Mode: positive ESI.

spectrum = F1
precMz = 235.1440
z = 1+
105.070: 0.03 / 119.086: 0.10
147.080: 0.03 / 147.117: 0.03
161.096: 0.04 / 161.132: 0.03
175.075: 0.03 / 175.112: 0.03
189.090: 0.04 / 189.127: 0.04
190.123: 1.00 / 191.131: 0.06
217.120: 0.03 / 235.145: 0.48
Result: Losses from the precursor: CH3NO to 190.123. C13H19N2O2+; most likely C13H18N2O2 as [M+H]+. No structure assigned. (p = 0.87). Retention 4.9 min.

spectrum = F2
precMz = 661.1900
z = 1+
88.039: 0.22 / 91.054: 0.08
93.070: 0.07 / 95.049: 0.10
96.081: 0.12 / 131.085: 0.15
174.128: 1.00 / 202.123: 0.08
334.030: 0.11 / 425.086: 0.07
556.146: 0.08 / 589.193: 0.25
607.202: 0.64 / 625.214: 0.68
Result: Losses from the precursor: HCl to 625.214. Low-mass fragments fit 174.128 C12H16N+, 131.085 C10H11+, 96.081 C6H10N+, 95.049 C6H7O+, 88.039 C3H6NO2+. No confident formula. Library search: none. Retention 6.6 min.

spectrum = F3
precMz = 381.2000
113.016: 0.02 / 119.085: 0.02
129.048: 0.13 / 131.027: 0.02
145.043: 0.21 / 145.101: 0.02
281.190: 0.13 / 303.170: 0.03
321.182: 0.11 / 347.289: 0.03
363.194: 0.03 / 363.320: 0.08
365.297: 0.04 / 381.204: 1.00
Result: Low-mass fragments fit 119.085 C9H11+. Candidate ion formulas, none certain: C23H29N2OS+, score 0.12. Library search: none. Retention 10.1 min.

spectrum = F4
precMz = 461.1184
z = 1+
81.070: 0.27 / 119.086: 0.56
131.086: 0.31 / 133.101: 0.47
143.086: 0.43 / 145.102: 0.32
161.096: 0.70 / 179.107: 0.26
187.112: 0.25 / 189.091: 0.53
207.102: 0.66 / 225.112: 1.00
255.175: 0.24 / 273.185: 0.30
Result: Low-mass fragments fit 143.086 C11H11+, 131.086 C10H11+, 119.086 C9H11+, 81.070 C6H9+. No confident formula. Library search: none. Retention 10.3 min.

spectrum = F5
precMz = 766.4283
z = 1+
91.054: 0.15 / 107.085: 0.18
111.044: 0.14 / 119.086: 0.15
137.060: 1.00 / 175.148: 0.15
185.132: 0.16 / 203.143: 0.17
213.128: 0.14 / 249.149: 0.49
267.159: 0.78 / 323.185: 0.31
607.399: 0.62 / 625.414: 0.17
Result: Low-mass fragments fit 119.086 C9H11+, 111.044 C6H7O2+, 107.085 C8H11+, 91.054 C7H7+. Often a marker: 91.054 (benzyl or tropylium); isomers are possible. No confident formula. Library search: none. Retention 10.3 min.

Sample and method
Source given for the study: environmental samples
Mass spectrometer: Q Exactive
Study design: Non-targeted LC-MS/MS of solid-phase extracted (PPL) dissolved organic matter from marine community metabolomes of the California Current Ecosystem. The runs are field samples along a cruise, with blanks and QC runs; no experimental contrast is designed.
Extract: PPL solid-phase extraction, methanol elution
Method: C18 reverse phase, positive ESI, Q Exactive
Material: seawater dissolved organic matter
Latitude and longitude as deposited: 34.85 N, 121.54 W
Title: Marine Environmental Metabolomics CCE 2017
